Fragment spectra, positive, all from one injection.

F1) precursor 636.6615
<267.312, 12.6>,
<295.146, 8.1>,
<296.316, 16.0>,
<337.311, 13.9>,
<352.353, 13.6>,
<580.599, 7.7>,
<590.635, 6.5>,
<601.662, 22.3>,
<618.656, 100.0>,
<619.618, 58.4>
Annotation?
Ion formula probably C42H86NO2+. tR 67.7 min.

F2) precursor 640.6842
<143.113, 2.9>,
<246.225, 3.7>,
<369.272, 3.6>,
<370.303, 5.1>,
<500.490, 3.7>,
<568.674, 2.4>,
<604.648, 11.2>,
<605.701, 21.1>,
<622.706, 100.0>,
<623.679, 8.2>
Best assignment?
Reads as inorganic or metal-containing ion. tR 67.9 min.

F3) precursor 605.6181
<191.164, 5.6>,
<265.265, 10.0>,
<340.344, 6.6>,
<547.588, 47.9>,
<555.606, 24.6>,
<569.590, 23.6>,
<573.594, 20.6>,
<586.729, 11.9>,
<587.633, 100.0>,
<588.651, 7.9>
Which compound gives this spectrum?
Ion formula probably C41H81O2+. A better scan would help confirm this. tR 67.8 min.

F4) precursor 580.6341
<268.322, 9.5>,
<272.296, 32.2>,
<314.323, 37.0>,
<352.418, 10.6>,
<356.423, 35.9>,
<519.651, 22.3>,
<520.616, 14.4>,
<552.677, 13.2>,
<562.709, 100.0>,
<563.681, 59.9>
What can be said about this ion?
The ion is C39H82NO+. A better scan would help confirm this. tR 67.8 min.

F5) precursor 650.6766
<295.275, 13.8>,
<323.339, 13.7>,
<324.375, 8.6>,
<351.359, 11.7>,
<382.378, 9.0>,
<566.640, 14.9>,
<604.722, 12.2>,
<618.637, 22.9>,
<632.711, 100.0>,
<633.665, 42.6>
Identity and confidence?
Ion formula probably C43H88NO2+. A better scan would help confirm this. tR 67.9 min.

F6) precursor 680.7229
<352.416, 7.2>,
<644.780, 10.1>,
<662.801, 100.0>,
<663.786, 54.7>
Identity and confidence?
Reads as inorganic or metal-containing ion. A better scan would help confirm this. tR 67.8 min.

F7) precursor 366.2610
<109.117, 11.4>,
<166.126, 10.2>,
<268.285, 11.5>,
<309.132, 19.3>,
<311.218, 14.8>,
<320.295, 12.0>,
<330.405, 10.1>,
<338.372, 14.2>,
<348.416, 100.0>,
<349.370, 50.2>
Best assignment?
Ion formula probably C21H36NO4+. Much of the strong signal is not assigned to this ion. tR 67.6 min.

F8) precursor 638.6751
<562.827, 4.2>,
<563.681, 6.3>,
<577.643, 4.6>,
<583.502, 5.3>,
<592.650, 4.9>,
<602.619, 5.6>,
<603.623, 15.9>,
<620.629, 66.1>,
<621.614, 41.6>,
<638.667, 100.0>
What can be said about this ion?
Reads as inorganic or metal-containing ion. tR 67.7 min.

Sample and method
Species: Homo sapiens
MS platform: LTQ Orbitrap Velos
Study design: Primary human microvascular endothelial cells were infected with icMERS-CoV or mock-treated, and lipids were profiled over a 0 to 48 h time course. The design compares infected cells with time-matched mock controls to capture the host lipidome response.
Sample: time: 24 h; extract: MPLEx chloroform phase (lipids); treatment: mock infection; method: lipidomics, positive mode, HSS T3 column, LTQ Orbitrap Velos; material: primary human microvascular endothelial cells
Dataset: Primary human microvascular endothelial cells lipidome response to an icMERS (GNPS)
